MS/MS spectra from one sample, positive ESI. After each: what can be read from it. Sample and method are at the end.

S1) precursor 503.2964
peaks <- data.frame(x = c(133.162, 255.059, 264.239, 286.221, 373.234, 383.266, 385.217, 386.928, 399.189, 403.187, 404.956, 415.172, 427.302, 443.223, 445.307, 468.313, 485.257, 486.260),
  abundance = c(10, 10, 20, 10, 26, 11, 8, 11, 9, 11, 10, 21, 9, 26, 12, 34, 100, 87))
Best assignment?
Ion formula probably C27H44NaO7+. A better scan would help confirm this. tR 1.7 min.

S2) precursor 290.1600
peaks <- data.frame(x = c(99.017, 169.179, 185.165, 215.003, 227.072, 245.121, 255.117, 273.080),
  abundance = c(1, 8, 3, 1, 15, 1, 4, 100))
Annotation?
Ion formula C13H24NO6+; adduct and structure open. A better scan would help confirm this. Much of the strong signal is not assigned to this ion. tR 1.7 min.

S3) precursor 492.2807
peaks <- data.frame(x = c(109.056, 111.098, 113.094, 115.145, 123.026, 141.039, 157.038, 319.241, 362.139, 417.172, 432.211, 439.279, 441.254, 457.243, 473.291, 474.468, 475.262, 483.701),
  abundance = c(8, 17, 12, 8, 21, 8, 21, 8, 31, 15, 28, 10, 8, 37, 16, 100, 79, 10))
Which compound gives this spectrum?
Ion formula C23H42NO10+; adduct and structure open. A better scan would help confirm this. tR 1.8 min.

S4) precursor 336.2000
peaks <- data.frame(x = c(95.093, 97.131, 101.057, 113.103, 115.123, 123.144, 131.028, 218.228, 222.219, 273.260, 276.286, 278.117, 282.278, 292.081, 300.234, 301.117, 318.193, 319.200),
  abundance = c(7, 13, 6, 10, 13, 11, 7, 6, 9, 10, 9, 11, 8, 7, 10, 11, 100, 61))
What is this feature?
Ranked ion formulas (unconfirmed): C15H30NO7+ (score 0.38, explains 25%). Low-mass fragments fit 115.123 C6H15N2+. tR 1.8 min.

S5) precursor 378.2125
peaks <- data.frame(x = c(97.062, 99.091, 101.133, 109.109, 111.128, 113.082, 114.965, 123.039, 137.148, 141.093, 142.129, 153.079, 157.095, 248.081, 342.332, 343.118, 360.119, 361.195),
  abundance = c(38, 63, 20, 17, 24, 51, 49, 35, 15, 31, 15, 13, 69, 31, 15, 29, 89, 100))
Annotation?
Low-mass fragments fit 113.082 C4H9N4+, 101.133 C7H17+, 99.091 C5H11N2+. tR 1.8 min.

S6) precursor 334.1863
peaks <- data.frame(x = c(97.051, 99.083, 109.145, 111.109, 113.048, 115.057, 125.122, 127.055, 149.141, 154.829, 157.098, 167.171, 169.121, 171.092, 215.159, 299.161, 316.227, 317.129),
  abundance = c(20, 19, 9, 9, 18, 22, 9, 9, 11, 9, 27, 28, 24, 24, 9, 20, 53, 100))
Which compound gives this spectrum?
Low-mass fragments fit 171.092 C11H11N2+, 157.098 C7H13N2O2+, 149.141 C5H17N4O+. tR 1.8 min.

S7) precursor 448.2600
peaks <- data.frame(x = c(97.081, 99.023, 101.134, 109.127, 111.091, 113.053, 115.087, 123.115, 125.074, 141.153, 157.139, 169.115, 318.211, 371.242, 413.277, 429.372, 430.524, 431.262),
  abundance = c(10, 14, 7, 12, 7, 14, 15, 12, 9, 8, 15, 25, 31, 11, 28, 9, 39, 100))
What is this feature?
Low-mass fragments fit 115.087 C5H11N2O+, 111.091 C6H11N2+. tR 1.9 min.

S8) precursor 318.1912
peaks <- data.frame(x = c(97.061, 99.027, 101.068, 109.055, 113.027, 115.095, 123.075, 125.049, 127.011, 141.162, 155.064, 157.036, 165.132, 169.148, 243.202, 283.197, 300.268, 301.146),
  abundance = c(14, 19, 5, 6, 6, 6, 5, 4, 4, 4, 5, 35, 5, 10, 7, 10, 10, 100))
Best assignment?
Ion formula C15H28NO6+; adduct and structure open. A better scan would help confirm this. Much of the strong signal is not assigned to this ion. tR 2.0 min.

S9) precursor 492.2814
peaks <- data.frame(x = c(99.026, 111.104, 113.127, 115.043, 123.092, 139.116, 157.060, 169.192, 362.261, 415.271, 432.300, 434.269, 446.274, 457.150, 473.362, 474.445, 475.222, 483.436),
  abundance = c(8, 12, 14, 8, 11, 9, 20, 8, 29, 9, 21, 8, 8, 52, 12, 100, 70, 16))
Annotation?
Ion formula probably C23H42NO10+. A better scan would help confirm this. Much of the strong signal is not assigned to this ion. tR 2.1 min.

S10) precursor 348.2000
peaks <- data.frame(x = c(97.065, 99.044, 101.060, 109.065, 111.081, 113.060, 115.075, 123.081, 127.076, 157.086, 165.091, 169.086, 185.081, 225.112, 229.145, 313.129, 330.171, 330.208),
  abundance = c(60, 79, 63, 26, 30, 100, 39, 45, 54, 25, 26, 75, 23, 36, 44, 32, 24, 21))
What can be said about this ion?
C16H30NO7+; most likely C16H26O7 as [M+NH4]+. No structure assigned. tR 2.1 min.
Peak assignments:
  97.065 C6H9O+
  99.044 C5H7O2+
  101.060 C5H9O2+
  109.065 C7H9O+
  111.081 C7H11O+
  113.060 C6H9O2+
  115.075 C6H11O2+
  123.081 C8H11O+
  127.076 C7H11O2+
  157.086 C8H13O3+
  165.091 C10H13O2+
  169.086 C9H13O3+
  185.081 C9H13O4+
  229.145 C12H21O4+

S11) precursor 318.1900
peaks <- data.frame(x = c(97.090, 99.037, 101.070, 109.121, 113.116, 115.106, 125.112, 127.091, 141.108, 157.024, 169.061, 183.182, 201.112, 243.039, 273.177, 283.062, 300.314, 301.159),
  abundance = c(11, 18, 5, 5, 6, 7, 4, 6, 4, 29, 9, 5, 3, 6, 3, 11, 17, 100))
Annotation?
Ion formula C15H28NO6+; adduct and structure open. A better scan would help confirm this. tR 2.4 min.

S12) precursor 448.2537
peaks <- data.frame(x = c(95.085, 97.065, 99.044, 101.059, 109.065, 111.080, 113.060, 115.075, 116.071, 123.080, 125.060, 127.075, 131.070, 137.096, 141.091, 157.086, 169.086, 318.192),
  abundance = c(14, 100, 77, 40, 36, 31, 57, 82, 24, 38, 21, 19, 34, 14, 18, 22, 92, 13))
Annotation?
Ion formula probably C21H38NO9+. tR 2.4 min.
Peak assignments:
  95.085 C7H11+
  97.065 C6H9O+
  99.044 C5H7O2+
  101.059 C5H9O2+
  109.065 C7H9O+
  111.080 C7H11O+
  113.060 C6H9O2+
  115.075 C6H11O2+
  123.080 C8H11O+
  125.060 C7H9O2+
  127.075 C7H11O2+
  131.070 C6H11O3+
  137.096 C9H13O+
  141.091 C8H13O2+
  157.086 C8H13O3+
  169.086 C9H13O3+
  318.192 C15H28NO6+

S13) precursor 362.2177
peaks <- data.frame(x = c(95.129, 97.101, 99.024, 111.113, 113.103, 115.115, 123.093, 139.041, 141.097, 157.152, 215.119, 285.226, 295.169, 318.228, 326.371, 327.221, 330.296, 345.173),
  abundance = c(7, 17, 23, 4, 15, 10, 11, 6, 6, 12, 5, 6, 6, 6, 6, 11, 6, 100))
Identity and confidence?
Ion formula C17H32NO7+; adduct and structure open. A better scan would help confirm this. tR 2.4 min.

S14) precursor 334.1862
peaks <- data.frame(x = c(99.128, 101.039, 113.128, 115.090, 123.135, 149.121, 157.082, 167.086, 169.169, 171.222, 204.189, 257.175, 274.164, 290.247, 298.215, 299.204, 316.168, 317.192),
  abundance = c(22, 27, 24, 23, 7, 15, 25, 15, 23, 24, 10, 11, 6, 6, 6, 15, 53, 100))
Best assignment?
Ion formula C15H28NO7+; adduct and structure open. A better scan would help confirm this. Much of the strong signal is not assigned to this ion. tR 2.4 min.

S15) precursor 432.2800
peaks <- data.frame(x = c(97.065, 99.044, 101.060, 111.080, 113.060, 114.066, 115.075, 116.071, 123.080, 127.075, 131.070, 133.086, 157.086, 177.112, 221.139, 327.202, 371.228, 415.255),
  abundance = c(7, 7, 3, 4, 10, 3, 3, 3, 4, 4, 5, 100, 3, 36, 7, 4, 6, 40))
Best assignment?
Likely Nonaethylene glycol, OCCOCCOCCOCCOCCOCCOCCOCCOCCO (C18H38O10, [M+NH4]+). Likely class: Organooxygen compounds. tR 2.5 min.
Candidates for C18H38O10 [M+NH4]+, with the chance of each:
  Nonaethylene glycol, OCCOCCOCCOCCOCCOCCOCCOCCOCCO: 0.89
  not listed: 0.11
Peak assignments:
  97.065 C6H9O+
  99.044 C5H7O2+
  111.080 C7H11O+
  113.060 C6H9O2+
  131.070 C6H11O3+
  133.086 C6H13O3+ (*CCOCCOCCO)
  177.112 C8H17O4+ (*CCOCCOCCOCCO)
  221.139 C10H21O5+ (*CCOCCOCCOCCOCCO)
  327.202 C14H31O8+ (*OCCOCCOCCOCCOCCOCCOCCO)
  371.228 C16H35O9+ (*OCCOCCOCCOCCOCCOCCOCCOCCO)
  415.255 C18H39O10+ (loss of NH3)

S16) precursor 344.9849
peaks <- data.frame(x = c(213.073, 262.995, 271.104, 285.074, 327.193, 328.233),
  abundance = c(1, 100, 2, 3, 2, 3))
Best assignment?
Ranked ion formulas (unconfirmed): C11H9N2O7S2+ (score 0.31, explains 58%); C8H10O13P+ (score 0.08, explains 58%). tR 2.6 min.

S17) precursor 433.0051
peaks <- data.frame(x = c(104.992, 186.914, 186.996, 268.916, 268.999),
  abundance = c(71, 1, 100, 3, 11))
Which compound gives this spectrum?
Probably not a sample metabolite as such: salt cluster ion, C10H15O10Na6+. tR 2.6 min.

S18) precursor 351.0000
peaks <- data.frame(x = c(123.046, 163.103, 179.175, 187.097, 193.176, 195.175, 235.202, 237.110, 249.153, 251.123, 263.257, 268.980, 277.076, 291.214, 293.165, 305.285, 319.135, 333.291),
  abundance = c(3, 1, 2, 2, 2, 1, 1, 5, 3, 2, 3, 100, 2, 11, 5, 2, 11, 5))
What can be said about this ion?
Probably not a sample metabolite as such: salt cluster ion, C8H12O8Na5+. A better scan would help confirm this. tR 2.6 min.

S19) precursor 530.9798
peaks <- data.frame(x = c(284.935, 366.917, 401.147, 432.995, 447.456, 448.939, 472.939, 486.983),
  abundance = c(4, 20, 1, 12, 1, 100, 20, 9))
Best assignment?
Likely inorganic or metal-containing ion. tR 2.7 min.

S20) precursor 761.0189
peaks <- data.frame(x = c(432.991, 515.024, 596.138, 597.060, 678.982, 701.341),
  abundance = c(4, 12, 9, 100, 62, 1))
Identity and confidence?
Probably not a sample metabolite as such: salt cluster ion, C18H27O18Na10+. A better scan would help confirm this. tR 2.7 min.

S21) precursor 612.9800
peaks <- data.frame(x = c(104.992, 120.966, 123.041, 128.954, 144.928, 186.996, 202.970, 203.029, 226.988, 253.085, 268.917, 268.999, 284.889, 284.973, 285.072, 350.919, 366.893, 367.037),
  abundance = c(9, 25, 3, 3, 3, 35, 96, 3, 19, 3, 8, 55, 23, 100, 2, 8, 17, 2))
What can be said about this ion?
Likely inorganic or metal-containing ion. tR 2.7 min.

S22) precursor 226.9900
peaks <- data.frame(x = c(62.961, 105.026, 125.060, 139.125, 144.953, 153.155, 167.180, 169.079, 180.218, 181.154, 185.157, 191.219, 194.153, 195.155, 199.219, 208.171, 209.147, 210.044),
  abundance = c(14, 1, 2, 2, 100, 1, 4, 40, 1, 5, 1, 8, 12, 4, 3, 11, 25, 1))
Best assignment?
Likely inorganic or metal-containing ion. A better scan would help confirm this. tR 2.7 min.

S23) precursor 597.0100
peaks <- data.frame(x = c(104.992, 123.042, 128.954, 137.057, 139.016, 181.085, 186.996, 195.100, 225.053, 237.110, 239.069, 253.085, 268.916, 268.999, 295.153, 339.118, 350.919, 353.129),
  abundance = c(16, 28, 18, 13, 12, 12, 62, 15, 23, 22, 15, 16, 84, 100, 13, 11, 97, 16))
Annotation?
Probably not a sample metabolite as such: salt cluster ion, C14H21O14Na8+. A better scan would help confirm this. tR 2.8 min.

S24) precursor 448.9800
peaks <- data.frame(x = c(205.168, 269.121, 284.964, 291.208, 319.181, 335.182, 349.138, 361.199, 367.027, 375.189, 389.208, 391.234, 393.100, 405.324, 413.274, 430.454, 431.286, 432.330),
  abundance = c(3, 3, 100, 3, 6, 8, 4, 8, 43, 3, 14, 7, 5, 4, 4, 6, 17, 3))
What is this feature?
Likely inorganic or metal-containing ion. A better scan would help confirm this. tR 2.8 min.

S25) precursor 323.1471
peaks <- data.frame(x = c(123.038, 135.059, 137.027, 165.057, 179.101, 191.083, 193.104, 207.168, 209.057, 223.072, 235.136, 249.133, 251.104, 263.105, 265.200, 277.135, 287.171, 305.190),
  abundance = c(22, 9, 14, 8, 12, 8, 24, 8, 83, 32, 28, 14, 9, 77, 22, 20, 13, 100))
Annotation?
Ion formula probably C15H24NaO6+. A better scan would help confirm this. tR 2.9 min.

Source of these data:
MS platform: LTQ Velos ETD
Run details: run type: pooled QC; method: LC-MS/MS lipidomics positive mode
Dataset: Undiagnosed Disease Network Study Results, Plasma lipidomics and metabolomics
